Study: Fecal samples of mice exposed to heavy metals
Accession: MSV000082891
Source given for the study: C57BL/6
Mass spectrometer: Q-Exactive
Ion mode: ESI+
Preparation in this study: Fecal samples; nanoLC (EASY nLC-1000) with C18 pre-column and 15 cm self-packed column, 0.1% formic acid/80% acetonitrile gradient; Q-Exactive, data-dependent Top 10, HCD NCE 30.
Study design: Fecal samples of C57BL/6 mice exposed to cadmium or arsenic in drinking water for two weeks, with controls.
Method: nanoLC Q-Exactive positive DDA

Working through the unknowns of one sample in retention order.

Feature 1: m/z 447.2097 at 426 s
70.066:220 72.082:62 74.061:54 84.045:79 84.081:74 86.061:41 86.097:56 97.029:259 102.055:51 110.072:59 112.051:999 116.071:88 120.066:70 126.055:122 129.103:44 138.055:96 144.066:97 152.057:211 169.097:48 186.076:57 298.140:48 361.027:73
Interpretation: Candidate ion formulas, none certain: C18H31N4O9+, score 0.15. Fragments with one fitting formula: 144.066 C6H10NO3+, 120.066 C4H10NO3+, 116.071 C5H10NO2+, 112.051 C4H6N3O+, 102.055 C4H8NO2+, 97.029 C5H5O2+, 86.097 C5H12N+, 84.081 C5H10N+, 84.045 C4H6NO+, 74.061 C3H8NO+, 72.082 C4H10N+, 70.066 C4H8N+. Often a marker: 70.066 (proline immonium); isomers are possible.

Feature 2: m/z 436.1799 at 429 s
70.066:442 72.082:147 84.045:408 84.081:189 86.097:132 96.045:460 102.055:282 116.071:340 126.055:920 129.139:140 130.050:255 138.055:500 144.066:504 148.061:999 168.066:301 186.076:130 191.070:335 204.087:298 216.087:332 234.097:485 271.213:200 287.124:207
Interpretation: Candidate ion formulas, none certain: C18H30NO11+, score 0.37. Fragments with one fitting formula: 144.066 C6H10NO3+, 130.050 C5H8NO3+, 129.139 C7H17N2+, 116.071 C5H10NO2+, 102.055 C4H8NO2+, 96.045 C5H6NO+, 86.097 C5H12N+, 84.081 C5H10N+, 84.045 C4H6NO+, 72.082 C4H10N+, 70.066 C4H8N+. Often a marker: 84.081 (lysine or pipecolate immonium), 84.045 (glutamate or glutamine fragment), 70.066 (proline immonium); isomers are possible.

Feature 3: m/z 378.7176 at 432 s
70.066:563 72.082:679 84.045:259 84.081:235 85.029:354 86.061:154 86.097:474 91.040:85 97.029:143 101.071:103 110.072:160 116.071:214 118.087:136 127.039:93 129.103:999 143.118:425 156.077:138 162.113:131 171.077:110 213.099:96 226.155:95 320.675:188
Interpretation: Fragments with one fitting formula: 171.077 C7H11N2O3+, 162.113 C7H16NO3+, 156.077 C6H10N3O2+, 118.087 C5H12NO2+, 116.071 C5H10NO2+, 101.071 C4H9N2O+, 97.029 C5H5O2+, 91.040 C3H7O3+, 86.097 C5H12N+, 86.061 C4H8NO+, 85.029 C4H5O2+, 84.081 C5H10N+, 84.045 C4H6NO+, 72.082 C4H10N+, 70.066 C4H8N+. Often a marker: 86.097 (leucine or isoleucine immonium), 84.081 (lysine or pipecolate immonium), 84.045 (glutamate or glutamine fragment); isomers are possible.

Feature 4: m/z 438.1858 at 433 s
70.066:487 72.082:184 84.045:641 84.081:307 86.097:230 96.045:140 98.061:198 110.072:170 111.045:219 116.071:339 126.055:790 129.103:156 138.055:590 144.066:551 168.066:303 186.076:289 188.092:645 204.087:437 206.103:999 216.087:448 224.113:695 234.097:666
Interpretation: Fragments with one fitting formula: 144.066 C6H10NO3+, 116.071 C5H10NO2+, 98.061 C5H8NO+, 96.045 C5H6NO+, 86.097 C5H12N+, 84.081 C5H10N+, 84.045 C4H6NO+, 72.082 C4H10N+, 70.066 C4H8N+. Often a marker: 86.097 (leucine or isoleucine immonium), 84.081 (lysine or pipecolate immonium), 84.045 (glutamate or glutamine fragment); isomers are possible.

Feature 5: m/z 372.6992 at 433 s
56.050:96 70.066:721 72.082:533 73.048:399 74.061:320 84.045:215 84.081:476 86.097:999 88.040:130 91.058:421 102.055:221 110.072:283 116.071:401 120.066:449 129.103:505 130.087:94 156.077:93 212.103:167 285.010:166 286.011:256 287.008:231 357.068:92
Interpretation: Fragments with one fitting formula: 156.077 C6H10N3O2+, 120.066 C4H10NO3+, 116.071 C5H10NO2+, 102.055 C4H8NO2+, 88.040 C3H6NO2+, 86.097 C5H12N+, 84.081 C5H10N+, 84.045 C4H6NO+, 74.061 C3H8NO+, 72.082 C4H10N+, 70.066 C4H8N+, 56.050 C3H6N+. Often a marker: 86.097 (leucine or isoleucine immonium), 84.081 (lysine or pipecolate immonium), 84.045 (glutamate or glutamine fragment); isomers are possible.

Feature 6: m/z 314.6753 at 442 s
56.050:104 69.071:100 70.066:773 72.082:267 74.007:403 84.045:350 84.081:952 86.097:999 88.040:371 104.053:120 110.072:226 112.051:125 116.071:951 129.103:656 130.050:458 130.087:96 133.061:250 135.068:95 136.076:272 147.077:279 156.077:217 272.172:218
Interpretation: Fragments with one fitting formula: 88.040 C3H6NO2+, 86.097 C5H12N+, 84.081 C5H10N+, 84.045 C4H6NO+, 72.082 C4H10N+, 70.066 C4H8N+, 69.071 C5H9+, 56.050 C3H6N+. Often a marker: 86.097 (leucine or isoleucine immonium), 84.081 (lysine or pipecolate immonium), 84.045 (glutamate or glutamine fragment); isomers are possible.

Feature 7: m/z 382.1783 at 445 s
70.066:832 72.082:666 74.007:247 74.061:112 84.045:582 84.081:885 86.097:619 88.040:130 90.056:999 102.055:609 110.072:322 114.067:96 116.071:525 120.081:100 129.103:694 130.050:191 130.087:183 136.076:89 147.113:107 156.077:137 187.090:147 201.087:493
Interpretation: Fragments with one fitting formula: 156.077 C6H10N3O2+, 147.113 C6H15N2O2+, 130.050 C5H8NO3+, 120.081 C8H10N+, 116.071 C5H10NO2+, 114.067 C4H8N3O+, 102.055 C4H8NO2+, 90.056 C3H8NO2+, 88.040 C3H6NO2+, 86.097 C5H12N+, 84.081 C5H10N+, 84.045 C4H6NO+, 74.061 C3H8NO+, 72.082 C4H10N+, 70.066 C4H8N+. Often a marker: 86.097 (leucine or isoleucine immonium), 84.081 (lysine or pipecolate immonium), 84.045 (glutamate or glutamine fragment); isomers are possible.

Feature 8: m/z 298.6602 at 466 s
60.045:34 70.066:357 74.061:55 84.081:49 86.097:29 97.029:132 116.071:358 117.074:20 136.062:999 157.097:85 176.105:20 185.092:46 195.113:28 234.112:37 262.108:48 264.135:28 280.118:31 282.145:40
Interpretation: Fragments with one fitting formula: 97.029 C5H5O2+, 74.061 C3H8NO+, 70.066 C4H8N+. Often a marker: 70.066 (proline immonium); isomers are possible.

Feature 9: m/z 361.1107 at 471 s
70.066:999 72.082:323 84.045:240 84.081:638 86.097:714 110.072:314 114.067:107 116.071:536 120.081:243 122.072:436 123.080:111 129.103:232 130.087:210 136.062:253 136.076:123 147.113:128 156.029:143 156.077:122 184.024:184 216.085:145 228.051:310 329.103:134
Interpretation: Candidate ion formulas, none certain: C11H17N6O8+, score 0.15. Fragments with one fitting formula: 156.077 C6H10N3O2+, 147.113 C6H15N2O2+, 122.072 C6H8N3+, 120.081 C8H10N+, 116.071 C5H10NO2+, 86.097 C5H12N+, 84.081 C5H10N+, 84.045 C4H6NO+, 72.082 C4H10N+, 70.066 C4H8N+. Often a marker: 120.081 (phenylalanine immonium), 86.097 (leucine or isoleucine immonium), 84.081 (lysine or pipecolate immonium); isomers are possible.

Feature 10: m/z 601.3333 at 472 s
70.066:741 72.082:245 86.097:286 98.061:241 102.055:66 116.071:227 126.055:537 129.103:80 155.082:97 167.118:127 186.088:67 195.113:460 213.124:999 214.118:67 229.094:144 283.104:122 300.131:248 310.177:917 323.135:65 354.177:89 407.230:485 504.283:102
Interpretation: [M+H]+ of C30H44N6O7; probably O=C(O)C1CCCN1C(=O)C1CCCN1C(=O)C1CCCN1C(=O)C1CCCN1C(=O)C1CCCN1C(=O)C1CCCN1 or a near isomer.
Chance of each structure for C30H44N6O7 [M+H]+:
  O=C(O)C1CCCN1C(=O)C1CCCN1C(=O)C1CCCN1C(=O)C1CCCN1C(=O)C1CCCN1C(=O)C1CCCN1 (0.72)
  not listed (0.28)
Annotated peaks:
  70.066 C4H8N+
  72.082 C4H10N+
  86.097 C5H12N+
  98.061 C5H8NO+
  102.055 C4H8NO2+
  116.071 C5H10NO2+
  126.055 C6H8NO2+
  129.103 C6H13N2O+
  155.082 C7H11N2O2+
  167.118 C9H15N2O+
  186.088 C7H12N3O3+
  195.113 C10H15N2O2+
  213.124 C10H17N2O3+
  229.094 C8H13N4O4+
  283.104 C11H15N4O5+
  300.131 C11H18N5O5+
  310.177 C15H24N3O4+
  323.135 C14H19N4O5+
  354.177 C15H24N5O5+
  407.230 C20H31N4O5+ (loss of C10H14N2O2)
  504.283 C25H38N5O6+ (loss of C5H7NO)

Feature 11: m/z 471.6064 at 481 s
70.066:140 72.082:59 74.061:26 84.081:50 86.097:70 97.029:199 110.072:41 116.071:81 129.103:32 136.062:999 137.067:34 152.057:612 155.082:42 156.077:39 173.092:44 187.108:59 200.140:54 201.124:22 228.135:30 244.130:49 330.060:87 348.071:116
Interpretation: Fragments with one fitting formula: 116.071 C5H10NO2+, 97.029 C5H5O2+, 86.097 C5H12N+, 84.081 C5H10N+, 72.082 C4H10N+, 70.066 C4H8N+.

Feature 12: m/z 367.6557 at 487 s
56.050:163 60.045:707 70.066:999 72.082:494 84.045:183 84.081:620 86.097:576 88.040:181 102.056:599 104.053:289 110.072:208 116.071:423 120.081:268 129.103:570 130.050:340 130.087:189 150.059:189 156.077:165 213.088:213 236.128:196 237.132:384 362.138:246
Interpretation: Fragments with one fitting formula: 156.077 C6H10N3O2+, 130.050 C5H8NO3+, 120.081 C8H10N+, 116.071 C5H10NO2+, 110.072 C5H8N3+, 102.056 C4H8NO2+, 88.040 C3H6NO2+, 86.097 C5H12N+, 84.081 C5H10N+, 84.045 C4H6NO+, 72.082 C4H10N+, 70.066 C4H8N+, 60.045 C2H6NO+, 56.050 C3H6N+. Often a marker: 120.081 (phenylalanine immonium), 110.072 (histidine immonium), 86.097 (leucine or isoleucine immonium); isomers are possible.

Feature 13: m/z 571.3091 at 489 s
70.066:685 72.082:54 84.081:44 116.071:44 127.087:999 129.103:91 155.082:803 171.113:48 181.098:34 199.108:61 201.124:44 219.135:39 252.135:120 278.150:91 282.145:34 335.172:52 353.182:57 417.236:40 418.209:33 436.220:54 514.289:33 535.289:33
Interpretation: Likely formula C25H42N6O9 ([M+H]+, ion C25H43N6O9+). Class: Polypeptides.
Chance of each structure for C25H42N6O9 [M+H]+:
  CC(C)C(NC(=O)C(NC(=O)C(NC(=O)C1CCCN1C(=O)C1CCCN1C(=O)CN)C(C)O)C(C)O)C(=O)O (in silico) (0.15)
  not listed (0.85)
Annotated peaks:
  70.066 C4H8N+
  72.082 C4H10N+
  84.081 C5H10N+
  116.071 C5H10NO2+
  127.087 C6H11N2O+
  129.103 C6H13N2O+
  155.082 C7H11N2O2+
  171.113 C8H15N2O2+
  199.108 C9H15N2O3+
  201.124 C9H17N2O3+
  252.135 C12H18N3O3+
  278.150 C14H20N3O3+
  436.220 C20H30N5O6+ (loss of C5H13NO3)

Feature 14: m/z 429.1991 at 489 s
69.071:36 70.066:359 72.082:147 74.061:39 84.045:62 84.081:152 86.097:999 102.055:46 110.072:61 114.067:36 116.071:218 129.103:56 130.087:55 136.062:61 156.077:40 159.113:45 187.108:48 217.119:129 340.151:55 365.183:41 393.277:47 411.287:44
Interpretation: Candidate ion formulas, none certain: C18H29N4O8+, score 0.24. Fragments with one fitting formula: 116.071 C5H10NO2+, 86.097 C5H12N+, 84.081 C5H10N+, 84.045 C4H6NO+, 72.082 C4H10N+, 70.066 C4H8N+. Often a marker: 86.097 (leucine or isoleucine immonium), 84.081 (lysine or pipecolate immonium), 70.066 (proline immonium); isomers are possible.

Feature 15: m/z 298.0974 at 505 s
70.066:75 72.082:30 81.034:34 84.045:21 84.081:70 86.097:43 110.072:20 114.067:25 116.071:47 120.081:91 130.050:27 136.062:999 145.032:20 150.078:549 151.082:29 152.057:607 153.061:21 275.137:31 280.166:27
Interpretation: Tentatively 5'-methylthioadenosine, CSCC1OC(n2cnc3c(N)ncnc32)C(O)C1O (C11H15N5O3S, [M+H]+).
Chance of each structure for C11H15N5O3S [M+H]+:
  5'-methylthioadenosine, CSCC1OC(n2cnc3c(N)ncnc32)C(O)C1O (0.63)
  not listed (0.37)
Annotated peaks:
  70.066 C4H8N+
  84.081 C5H10N+
  86.097 C5H12N+
  116.071 C5H10NO2+ (loss of C6H6N4OS)
  120.081 C8H10N+ (loss of C3H6N4O3S)
  136.062 C5H6N5+ (loss of C6H10O3S)
  150.078 C6H8N5+ (loss of C5H8O3S)
  152.057 C5H6N5O+ (loss of C6H10O2S)
